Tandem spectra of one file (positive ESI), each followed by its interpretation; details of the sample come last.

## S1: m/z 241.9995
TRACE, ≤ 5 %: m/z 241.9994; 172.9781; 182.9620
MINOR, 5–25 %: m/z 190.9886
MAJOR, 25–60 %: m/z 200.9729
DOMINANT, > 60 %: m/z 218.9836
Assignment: Reads as inorganic or metal-containing ion. Elutes at 0.6 min.

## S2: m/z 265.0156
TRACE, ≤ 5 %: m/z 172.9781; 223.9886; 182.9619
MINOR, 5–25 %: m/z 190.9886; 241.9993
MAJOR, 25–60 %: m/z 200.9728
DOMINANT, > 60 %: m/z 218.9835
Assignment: Reads as metal adduct ion. Elutes at 0.6 min.

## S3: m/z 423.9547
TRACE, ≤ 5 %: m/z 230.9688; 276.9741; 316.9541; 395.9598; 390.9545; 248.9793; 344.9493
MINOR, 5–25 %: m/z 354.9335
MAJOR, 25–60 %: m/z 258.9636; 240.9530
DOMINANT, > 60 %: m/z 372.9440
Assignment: Reads as inorganic or metal-containing ion. Elutes at 0.6 min.

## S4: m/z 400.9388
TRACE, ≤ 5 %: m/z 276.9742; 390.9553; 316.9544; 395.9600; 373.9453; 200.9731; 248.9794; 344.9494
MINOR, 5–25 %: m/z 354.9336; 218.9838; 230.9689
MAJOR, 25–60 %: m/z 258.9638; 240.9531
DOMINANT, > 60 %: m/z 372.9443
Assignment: Reads as inorganic or metal-containing ion. Elutes at 0.6 min.

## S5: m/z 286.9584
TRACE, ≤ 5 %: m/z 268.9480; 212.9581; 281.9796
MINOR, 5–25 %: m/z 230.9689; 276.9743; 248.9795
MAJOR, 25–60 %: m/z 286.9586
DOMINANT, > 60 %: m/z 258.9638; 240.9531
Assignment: Reads as inorganic or metal-containing ion. Elutes at 0.6 min.

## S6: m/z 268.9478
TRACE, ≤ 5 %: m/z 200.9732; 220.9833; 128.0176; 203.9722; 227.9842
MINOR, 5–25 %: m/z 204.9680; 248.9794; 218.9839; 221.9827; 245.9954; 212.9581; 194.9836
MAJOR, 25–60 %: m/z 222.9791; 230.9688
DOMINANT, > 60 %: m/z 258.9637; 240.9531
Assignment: Reads as inorganic or metal-containing ion. Elutes at 0.6 min.

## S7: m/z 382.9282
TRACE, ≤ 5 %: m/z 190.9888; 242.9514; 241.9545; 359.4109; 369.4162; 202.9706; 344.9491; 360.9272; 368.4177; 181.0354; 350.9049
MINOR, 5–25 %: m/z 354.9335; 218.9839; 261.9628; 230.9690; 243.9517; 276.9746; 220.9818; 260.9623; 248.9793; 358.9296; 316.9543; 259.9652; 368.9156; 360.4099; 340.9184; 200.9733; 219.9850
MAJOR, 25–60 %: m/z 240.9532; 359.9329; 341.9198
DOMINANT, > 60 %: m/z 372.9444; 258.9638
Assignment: Reads as inorganic or metal-containing ion. Elutes at 0.6 min.

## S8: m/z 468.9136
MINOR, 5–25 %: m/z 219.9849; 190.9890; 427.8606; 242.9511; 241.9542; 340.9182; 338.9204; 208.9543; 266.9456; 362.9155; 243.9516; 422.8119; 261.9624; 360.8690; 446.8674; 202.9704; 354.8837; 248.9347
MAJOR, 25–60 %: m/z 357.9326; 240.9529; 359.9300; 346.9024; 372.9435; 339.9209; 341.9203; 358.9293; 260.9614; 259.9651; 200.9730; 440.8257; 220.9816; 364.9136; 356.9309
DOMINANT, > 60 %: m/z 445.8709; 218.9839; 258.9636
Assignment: Reads as inorganic or metal-containing ion. Elutes at 0.6 min.

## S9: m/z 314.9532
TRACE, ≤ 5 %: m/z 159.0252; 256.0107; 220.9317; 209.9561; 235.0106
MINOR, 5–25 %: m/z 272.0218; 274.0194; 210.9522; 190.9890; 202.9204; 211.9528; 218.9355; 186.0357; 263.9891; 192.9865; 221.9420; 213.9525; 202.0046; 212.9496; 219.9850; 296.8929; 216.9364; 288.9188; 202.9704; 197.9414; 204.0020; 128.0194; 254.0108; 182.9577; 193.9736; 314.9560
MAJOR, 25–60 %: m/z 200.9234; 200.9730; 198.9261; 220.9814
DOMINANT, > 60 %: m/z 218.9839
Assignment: Reads as inorganic or metal-containing ion. Elutes at 0.6 min.

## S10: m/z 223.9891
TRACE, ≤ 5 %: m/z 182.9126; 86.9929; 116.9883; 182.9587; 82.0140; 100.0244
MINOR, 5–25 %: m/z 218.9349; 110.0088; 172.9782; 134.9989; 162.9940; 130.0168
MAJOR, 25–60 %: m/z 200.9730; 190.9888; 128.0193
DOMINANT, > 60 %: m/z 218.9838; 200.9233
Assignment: Reads as inorganic or metal-containing ion. This scan alone may not settle the call. Elutes at 0.6 min.

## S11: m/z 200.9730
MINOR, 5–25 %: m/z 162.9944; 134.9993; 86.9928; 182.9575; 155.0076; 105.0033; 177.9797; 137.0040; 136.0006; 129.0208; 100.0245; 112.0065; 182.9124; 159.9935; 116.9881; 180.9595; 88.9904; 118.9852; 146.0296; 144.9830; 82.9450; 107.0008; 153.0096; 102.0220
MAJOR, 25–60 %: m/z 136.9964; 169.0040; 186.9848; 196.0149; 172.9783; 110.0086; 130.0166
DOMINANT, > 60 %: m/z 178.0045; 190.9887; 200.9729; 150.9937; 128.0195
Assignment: Reads as calcium adduct ion (CaC8H3NO3+). This scan alone may not settle the call. Elutes at 0.6 min.

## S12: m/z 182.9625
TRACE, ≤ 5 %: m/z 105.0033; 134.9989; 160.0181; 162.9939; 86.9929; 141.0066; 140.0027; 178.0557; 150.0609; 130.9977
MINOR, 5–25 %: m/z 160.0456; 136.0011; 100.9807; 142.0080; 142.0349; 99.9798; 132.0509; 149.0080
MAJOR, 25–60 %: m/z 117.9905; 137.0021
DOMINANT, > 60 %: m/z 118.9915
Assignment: Reads as inorganic or metal-containing ion. This scan alone may not settle the call. Elutes at 0.6 min.

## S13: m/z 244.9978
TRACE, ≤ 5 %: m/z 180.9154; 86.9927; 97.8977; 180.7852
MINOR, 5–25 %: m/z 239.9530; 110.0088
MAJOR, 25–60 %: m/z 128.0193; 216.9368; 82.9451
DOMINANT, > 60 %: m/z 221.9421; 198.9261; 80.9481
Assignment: Reads as inorganic or metal-containing ion. Elutes at 0.6 min.

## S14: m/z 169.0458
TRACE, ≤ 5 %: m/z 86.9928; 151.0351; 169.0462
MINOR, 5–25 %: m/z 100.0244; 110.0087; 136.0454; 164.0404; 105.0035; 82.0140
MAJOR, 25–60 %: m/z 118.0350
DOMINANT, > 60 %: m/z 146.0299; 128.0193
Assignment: Reads as magnesium adduct ion (MgC5H9N2O3+). Elutes at 0.6 min.

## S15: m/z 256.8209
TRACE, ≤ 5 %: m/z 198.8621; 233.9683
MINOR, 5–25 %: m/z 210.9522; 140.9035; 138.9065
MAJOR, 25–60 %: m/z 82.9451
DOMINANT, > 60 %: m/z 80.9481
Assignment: Reads as inorganic or metal-containing ion. Elutes at 0.7 min.

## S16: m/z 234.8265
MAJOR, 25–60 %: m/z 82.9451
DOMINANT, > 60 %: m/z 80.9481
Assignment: Reads as inorganic or metal-containing ion. Elutes at 0.7 min.

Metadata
Source given for the study: Ocean Environmental Samples
Instrument: Q Exactive
Study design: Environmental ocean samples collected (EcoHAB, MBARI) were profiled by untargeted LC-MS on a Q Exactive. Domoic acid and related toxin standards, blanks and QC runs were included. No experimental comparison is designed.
Method: Q Exactive
Data set: 220420 EcoHABMBARI0421 EnvMetabOrbi
